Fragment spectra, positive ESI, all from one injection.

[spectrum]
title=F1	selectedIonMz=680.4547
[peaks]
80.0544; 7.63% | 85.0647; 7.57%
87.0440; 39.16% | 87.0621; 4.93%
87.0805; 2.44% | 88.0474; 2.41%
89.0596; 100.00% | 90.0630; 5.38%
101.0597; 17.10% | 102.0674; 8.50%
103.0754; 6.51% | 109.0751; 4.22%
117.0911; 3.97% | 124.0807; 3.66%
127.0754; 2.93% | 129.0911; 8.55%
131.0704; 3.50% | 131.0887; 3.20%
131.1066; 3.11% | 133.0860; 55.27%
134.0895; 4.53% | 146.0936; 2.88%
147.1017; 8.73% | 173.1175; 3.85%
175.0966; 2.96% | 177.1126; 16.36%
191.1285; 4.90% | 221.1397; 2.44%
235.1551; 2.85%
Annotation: Fragments with one fitting formula: 147.1017 C7H15O3+, 129.0911 C7H13O2+, 103.0754 C5H11O2+, 101.0597 C5H9O2+, 89.0596 C4H9O2+, 87.0440 C4H7O2+, 85.0647 C5H9O+. Commonly read as 89.0596 (polyethylene glycol unit), though other structures fit. Observed at 9.1 min.

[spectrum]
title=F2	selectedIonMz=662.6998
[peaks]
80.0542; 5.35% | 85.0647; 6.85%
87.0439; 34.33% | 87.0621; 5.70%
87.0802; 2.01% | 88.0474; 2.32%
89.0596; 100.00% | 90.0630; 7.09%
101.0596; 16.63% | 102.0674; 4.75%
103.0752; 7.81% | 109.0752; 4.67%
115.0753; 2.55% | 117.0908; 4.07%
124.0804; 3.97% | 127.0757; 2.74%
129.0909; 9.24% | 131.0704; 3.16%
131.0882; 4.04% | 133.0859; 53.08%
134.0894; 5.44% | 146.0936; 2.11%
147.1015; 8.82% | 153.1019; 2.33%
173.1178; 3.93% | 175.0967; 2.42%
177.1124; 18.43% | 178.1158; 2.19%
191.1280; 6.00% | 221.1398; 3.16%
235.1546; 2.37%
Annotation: Fragments with one fitting formula: 147.1015 C7H15O3+, 129.0909 C7H13O2+, 103.0752 C5H11O2+, 101.0596 C5H9O2+, 89.0596 C4H9O2+, 87.0439 C4H7O2+, 85.0647 C5H9O+. Commonly read as 89.0596 (polyethylene glycol unit), though other structures fit. Observed at 9.2 min.

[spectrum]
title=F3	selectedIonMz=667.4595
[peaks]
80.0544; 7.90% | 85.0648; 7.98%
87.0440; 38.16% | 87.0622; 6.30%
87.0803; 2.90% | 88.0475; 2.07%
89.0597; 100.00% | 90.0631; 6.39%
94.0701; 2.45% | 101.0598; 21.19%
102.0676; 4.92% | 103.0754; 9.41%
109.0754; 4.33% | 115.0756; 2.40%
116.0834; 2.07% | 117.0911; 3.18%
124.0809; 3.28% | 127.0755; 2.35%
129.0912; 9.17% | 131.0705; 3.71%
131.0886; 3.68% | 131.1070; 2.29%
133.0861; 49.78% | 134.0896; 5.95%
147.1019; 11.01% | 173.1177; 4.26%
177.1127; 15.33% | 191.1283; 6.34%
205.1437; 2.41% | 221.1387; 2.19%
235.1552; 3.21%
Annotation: Tentative composition C29H67N2O14+. Another ion of the same compound would help confirm this. Observed at 9.3 min.
Annotated peaks: 191.1283 = C9H19O4+ | 173.1177 = C9H17O3+ | 147.1019 = C7H15O3+ | 129.0912 = C7H13O2+ | 109.0754 = C6H9N2+ | 103.0754 = C5H11O2+ | 101.0598 = C5H9O2+ | 89.0597 = C4H9O2+ | 87.0440 = C4H7O2+ | 85.0648 = C5H9O+

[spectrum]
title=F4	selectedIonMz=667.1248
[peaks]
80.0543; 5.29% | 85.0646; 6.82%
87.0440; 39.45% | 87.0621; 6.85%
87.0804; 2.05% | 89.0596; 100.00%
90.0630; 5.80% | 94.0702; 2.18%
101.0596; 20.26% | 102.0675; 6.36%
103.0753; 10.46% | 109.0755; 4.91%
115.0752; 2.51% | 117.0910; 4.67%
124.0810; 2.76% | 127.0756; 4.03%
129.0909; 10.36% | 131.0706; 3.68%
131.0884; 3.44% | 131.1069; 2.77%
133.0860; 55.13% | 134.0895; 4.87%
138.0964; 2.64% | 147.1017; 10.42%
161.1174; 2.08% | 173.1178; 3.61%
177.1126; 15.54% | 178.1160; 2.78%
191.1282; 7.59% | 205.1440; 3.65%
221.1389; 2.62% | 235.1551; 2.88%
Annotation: Tentative formulas, best first: C39H23O11+, score 0.40. Fragments with one fitting formula: 147.1017 C7H15O3+, 129.0909 C7H13O2+, 103.0753 C5H11O2+, 101.0596 C5H9O2+, 89.0596 C4H9O2+, 87.0440 C4H7O2+, 85.0646 C5H9O+. Commonly read as 89.0596 (polyethylene glycol unit), though other structures fit. Observed at 9.3 min.

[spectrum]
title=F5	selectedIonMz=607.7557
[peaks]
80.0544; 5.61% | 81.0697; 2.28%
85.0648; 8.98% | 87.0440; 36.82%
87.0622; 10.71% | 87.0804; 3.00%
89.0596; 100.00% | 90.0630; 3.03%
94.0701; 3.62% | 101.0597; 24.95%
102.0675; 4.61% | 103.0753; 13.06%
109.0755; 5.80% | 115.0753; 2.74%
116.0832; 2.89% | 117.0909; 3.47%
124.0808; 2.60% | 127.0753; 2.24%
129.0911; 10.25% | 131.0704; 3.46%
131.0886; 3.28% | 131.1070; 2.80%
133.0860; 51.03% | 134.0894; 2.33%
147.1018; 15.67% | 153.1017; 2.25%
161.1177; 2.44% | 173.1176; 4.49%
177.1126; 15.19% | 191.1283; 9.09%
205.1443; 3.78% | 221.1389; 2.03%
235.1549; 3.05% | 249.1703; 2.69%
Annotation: Fragments with one fitting formula: 147.1018 C7H15O3+, 129.0911 C7H13O2+, 103.0753 C5H11O2+, 101.0597 C5H9O2+, 89.0596 C4H9O2+, 87.0440 C4H7O2+, 85.0648 C5H9O+. Commonly read as 89.0596 (polyethylene glycol unit), though other structures fit. Observed at 9.4 min.

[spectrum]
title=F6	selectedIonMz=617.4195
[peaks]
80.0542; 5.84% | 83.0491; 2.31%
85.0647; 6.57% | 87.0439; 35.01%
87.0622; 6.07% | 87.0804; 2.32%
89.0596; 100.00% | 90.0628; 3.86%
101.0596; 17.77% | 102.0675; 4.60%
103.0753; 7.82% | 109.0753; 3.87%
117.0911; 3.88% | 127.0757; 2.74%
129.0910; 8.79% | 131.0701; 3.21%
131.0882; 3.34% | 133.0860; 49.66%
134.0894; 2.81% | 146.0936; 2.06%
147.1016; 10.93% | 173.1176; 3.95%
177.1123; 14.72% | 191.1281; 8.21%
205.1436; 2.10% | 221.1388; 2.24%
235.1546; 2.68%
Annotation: Tentative formulas, best first: C33H62O8P+, score 0.33. Fragments with one fitting formula: 147.1016 C7H15O3+, 129.0910 C7H13O2+, 103.0753 C5H11O2+, 101.0596 C5H9O2+, 89.0596 C4H9O2+, 87.0439 C4H7O2+, 85.0647 C5H9O+. Commonly read as 89.0596 (polyethylene glycol unit), though other structures fit. Observed at 9.4 min.

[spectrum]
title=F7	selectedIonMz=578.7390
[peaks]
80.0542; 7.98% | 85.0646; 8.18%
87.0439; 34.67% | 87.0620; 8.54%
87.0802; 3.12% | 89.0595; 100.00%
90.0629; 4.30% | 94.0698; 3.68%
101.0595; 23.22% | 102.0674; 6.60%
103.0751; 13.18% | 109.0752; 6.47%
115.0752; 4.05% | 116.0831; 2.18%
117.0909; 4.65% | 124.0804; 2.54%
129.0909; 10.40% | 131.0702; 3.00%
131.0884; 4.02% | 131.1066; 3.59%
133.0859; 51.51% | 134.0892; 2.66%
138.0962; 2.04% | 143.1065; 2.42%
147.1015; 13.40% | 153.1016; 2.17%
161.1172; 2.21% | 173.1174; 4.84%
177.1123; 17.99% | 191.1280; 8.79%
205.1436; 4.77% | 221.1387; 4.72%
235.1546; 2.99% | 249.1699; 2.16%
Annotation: Fragments with one fitting formula: 147.1015 C7H15O3+, 129.0909 C7H13O2+, 103.0751 C5H11O2+, 101.0595 C5H9O2+, 89.0595 C4H9O2+, 87.0439 C4H7O2+, 85.0646 C5H9O+. Commonly read as 89.0595 (polyethylene glycol unit), though other structures fit. Observed at 9.4 min.

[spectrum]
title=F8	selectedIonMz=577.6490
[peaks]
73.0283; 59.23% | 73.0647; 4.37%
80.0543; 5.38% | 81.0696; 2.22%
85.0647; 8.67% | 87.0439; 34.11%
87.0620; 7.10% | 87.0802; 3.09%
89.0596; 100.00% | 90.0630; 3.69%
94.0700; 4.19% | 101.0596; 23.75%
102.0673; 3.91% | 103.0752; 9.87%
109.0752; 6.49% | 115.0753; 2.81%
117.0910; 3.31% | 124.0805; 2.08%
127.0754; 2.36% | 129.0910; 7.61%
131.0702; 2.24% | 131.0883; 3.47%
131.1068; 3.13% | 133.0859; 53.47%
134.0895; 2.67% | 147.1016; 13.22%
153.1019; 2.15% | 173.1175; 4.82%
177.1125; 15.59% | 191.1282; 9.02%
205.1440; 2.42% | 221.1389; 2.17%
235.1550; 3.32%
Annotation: Fragments with one fitting formula: 147.1016 C7H15O3+, 129.0910 C7H13O2+, 103.0752 C5H11O2+, 101.0596 C5H9O2+, 89.0596 C4H9O2+, 87.0439 C4H7O2+, 85.0647 C5H9O+, 73.0283 C3H5O2+. Commonly read as 89.0596 (polyethylene glycol unit), though other structures fit. Observed at 9.4 min.

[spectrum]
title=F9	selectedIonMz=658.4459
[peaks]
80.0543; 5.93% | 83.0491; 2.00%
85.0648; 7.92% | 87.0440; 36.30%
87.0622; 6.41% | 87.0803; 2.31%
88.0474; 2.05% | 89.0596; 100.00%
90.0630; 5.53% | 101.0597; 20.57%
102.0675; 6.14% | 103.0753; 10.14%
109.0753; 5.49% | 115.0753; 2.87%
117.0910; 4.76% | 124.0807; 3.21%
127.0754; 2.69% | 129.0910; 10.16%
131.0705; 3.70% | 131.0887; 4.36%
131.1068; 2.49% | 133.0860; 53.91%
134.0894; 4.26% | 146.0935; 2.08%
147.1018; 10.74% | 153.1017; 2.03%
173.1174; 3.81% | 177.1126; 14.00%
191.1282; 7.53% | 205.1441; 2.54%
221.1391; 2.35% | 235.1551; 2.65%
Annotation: Tentative formulas, best first: C35H65NO8P+, score 0.63. The first would be C35H64NO8P as [M+H]+. Assuming C35H65NO8P+: peaks explained: 191.1282 C9H19O4+, 147.1018 C7H15O3+, 129.0910 C7H13O2+, 117.0910 C6H13O2+, 103.0753 C5H11O2+, 101.0597 C5H9O2+, 87.0440 C4H7O2+, 85.0648 C5H9O+. Observed at 9.5 min.

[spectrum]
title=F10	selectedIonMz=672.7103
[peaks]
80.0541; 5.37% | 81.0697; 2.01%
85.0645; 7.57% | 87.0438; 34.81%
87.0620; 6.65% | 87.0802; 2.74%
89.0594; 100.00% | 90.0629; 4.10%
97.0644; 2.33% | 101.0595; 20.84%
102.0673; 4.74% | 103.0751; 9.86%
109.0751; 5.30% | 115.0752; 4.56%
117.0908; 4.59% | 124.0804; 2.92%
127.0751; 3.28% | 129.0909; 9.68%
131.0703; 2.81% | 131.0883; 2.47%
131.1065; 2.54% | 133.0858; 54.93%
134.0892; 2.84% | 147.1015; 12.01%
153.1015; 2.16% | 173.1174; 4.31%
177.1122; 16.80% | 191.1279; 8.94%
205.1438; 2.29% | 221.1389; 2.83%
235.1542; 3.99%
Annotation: Fragments with one fitting formula: 147.1015 C7H15O3+, 129.0909 C7H13O2+, 103.0751 C5H11O2+, 101.0595 C5H9O2+, 89.0594 C4H9O2+, 87.0438 C4H7O2+, 85.0645 C5H9O+. Commonly read as 89.0594 (polyethylene glycol unit), though other structures fit. Observed at 9.6 min.

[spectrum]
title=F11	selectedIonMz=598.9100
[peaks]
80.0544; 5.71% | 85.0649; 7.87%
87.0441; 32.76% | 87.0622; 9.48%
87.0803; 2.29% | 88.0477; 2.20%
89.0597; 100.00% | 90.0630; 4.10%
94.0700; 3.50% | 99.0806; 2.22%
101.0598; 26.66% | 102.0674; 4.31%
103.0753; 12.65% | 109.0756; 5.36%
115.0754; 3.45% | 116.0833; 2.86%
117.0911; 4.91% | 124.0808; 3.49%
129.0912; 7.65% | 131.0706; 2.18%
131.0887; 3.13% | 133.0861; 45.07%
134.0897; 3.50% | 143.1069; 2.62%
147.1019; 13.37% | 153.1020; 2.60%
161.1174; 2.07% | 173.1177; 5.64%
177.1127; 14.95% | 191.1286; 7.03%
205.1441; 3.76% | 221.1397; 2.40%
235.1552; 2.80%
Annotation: Fragments with one fitting formula: 173.1177 C9H17O3+, 147.1019 C7H15O3+, 129.0912 C7H13O2+, 109.0756 C6H9N2+, 103.0753 C5H11O2+, 101.0598 C5H9O2+, 89.0597 C4H9O2+, 87.0441 C4H7O2+, 85.0649 C5H9O+. Commonly read as 89.0597 (polyethylene glycol unit), though other structures fit. Observed at 9.6 min.

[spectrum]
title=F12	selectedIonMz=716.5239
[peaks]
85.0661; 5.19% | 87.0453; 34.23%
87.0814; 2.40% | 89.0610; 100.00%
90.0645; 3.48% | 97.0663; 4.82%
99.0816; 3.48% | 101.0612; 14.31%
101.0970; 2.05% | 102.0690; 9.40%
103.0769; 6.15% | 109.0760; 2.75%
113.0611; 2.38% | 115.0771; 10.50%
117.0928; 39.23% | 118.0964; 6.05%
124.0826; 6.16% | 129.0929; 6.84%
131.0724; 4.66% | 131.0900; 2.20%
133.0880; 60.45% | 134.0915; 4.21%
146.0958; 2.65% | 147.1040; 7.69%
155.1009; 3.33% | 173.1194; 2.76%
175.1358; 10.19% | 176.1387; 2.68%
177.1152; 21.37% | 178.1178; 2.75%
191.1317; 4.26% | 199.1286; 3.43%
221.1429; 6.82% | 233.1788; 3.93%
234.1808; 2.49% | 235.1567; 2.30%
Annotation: Tentative composition C39H75NO8P+. A better scan would help confirm this. Observed at 9.6 min.

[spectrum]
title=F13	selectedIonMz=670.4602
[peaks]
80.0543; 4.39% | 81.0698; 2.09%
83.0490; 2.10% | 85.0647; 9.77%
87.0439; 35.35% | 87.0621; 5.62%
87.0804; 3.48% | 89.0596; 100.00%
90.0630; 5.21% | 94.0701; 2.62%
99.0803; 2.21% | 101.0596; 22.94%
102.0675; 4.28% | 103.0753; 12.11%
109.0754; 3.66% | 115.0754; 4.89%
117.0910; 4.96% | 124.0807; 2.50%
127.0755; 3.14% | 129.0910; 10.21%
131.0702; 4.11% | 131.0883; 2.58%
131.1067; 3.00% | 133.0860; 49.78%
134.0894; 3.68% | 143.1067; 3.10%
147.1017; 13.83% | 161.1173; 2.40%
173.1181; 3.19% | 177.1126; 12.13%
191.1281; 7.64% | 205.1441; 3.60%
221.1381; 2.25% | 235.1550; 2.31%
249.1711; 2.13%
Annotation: Fragments with one fitting formula: 147.1017 C7H15O3+, 129.0910 C7H13O2+, 103.0753 C5H11O2+, 101.0596 C5H9O2+, 89.0596 C4H9O2+, 87.0439 C4H7O2+, 85.0647 C5H9O+. Commonly read as 89.0596 (polyethylene glycol unit), though other structures fit. Observed at 9.6 min.

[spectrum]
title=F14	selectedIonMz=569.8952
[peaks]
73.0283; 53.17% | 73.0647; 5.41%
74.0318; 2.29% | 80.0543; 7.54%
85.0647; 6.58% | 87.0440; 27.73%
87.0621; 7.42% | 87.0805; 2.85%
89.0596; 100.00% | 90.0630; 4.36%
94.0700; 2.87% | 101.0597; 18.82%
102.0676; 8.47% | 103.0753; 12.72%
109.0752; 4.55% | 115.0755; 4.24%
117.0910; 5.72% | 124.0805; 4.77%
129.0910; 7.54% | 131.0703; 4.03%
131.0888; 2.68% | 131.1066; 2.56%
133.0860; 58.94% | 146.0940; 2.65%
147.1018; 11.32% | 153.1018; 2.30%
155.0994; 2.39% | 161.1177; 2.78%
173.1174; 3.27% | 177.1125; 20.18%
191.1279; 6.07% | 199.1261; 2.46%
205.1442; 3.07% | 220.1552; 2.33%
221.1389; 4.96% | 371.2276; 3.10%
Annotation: Fragments with one fitting formula: 147.1018 C7H15O3+, 129.0910 C7H13O2+, 117.0910 C6H13O2+, 103.0753 C5H11O2+, 101.0597 C5H9O2+, 89.0596 C4H9O2+, 87.0440 C4H7O2+, 85.0647 C5H9O+, 73.0647 C4H9O+, 73.0283 C3H5O2+. Commonly read as 89.0596 (polyethylene glycol unit), though other structures fit. Observed at 9.7 min.

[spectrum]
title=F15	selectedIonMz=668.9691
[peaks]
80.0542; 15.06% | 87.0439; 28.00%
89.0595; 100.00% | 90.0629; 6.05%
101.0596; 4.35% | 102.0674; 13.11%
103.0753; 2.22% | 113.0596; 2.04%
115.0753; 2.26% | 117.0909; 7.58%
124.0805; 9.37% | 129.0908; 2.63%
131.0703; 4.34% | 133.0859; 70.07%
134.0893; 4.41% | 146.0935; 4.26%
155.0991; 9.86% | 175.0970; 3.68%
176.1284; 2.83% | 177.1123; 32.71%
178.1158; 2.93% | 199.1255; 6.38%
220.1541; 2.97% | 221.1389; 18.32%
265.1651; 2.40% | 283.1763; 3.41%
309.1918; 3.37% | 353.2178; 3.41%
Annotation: Fragments with one fitting formula: 117.0909 C6H13O2+, 89.0595 C4H9O2+, 87.0439 C4H7O2+. Commonly read as 89.0595 (polyethylene glycol unit), though other structures fit. Observed at 9.7 min.

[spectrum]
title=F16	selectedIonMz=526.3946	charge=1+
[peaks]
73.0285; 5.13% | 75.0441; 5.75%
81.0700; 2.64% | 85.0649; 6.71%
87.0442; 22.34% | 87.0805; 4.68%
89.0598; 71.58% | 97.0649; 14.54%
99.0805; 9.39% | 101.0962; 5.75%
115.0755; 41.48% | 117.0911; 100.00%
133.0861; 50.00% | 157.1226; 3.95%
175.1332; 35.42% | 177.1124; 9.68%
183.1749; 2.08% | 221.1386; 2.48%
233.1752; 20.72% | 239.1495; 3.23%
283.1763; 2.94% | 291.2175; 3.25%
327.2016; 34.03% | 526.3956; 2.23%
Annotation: Tentative formulas, best first: C26H56NO9+, score 0.17. Fragments with one fitting formula: 117.0911 C6H13O2+, 115.0755 C6H11O2+, 101.0962 C6H13O+, 99.0805 C6H11O+, 97.0649 C6H9O+, 89.0598 C4H9O2+, 87.0442 C4H7O2+, 85.0649 C5H9O+, 75.0441 C3H7O2+, 73.0285 C3H5O2+. Commonly read as 89.0598 (polyethylene glycol unit), though other structures fit. Observed at 9.7 min.

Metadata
Sample origin: Burkholderia
Mass spectrometer: Orbitrap ID-X
Preparation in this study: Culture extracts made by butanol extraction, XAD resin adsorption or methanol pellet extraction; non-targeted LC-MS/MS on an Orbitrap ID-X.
Sample: extract: XAD resin; method: Orbitrap ID-X LC-MS/MS; medium: M9
Dataset: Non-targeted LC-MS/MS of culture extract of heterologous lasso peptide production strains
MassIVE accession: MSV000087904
